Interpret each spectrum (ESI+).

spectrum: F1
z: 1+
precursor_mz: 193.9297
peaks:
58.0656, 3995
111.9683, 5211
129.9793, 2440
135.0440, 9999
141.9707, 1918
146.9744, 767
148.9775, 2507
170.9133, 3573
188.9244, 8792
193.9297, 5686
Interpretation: Likely inorganic or metal-containing ion. This scan alone may not settle the call. (p = 0.78). tR 12.3 min.

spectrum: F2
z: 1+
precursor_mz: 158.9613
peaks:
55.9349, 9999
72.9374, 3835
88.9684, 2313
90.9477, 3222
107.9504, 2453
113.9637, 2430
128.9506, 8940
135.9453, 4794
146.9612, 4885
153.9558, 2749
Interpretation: Likely inorganic or metal-containing ion. (p = 0.80). tR 12.3 min.

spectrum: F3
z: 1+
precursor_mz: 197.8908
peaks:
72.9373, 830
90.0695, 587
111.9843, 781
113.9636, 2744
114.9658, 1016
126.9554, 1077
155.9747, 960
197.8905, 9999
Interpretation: Likely inorganic or metal-containing ion. (p = 0.80). tR 12.3 min.

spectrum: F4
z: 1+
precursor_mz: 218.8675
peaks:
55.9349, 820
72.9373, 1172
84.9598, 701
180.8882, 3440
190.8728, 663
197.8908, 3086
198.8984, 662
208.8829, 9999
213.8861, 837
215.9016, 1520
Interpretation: Likely inorganic or metal-containing ion. (p = 0.80). tR 12.3 min.

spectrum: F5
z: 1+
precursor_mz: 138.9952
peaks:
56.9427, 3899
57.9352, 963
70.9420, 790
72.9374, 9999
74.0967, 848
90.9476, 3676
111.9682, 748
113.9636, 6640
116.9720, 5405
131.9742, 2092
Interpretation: Likely inorganic or metal-containing ion. (p = 0.80). tR 12.3 min.

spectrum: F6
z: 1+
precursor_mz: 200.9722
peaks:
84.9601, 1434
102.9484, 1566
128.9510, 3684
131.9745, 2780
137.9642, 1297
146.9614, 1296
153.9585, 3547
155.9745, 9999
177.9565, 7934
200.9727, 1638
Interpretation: Likely inorganic or metal-containing ion. (p = 0.80). tR 12.3 min.

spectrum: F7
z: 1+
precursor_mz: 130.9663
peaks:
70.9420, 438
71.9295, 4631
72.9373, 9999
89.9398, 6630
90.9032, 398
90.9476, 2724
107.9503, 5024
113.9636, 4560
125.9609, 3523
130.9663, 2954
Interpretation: Likely inorganic or metal-containing ion. (p = 0.80). tR 12.3 min.

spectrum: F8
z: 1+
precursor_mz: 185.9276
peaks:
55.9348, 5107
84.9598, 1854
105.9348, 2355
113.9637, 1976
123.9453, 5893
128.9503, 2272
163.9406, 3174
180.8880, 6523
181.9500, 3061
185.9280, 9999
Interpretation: Likely inorganic or metal-containing ion. (p = 0.80). tR 12.3 min.

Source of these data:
Sample origin: Mus musculus
Acquired on: Q Exactive
Preparation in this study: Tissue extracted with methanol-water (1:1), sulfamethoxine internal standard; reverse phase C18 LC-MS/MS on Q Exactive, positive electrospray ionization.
Run details: method: C18 reverse phase, positive ESI, Q Exactive; extract: methanol-water (1:1); sex: female; material: kidney
Project: ABX 3D Mouse Plates 17-21
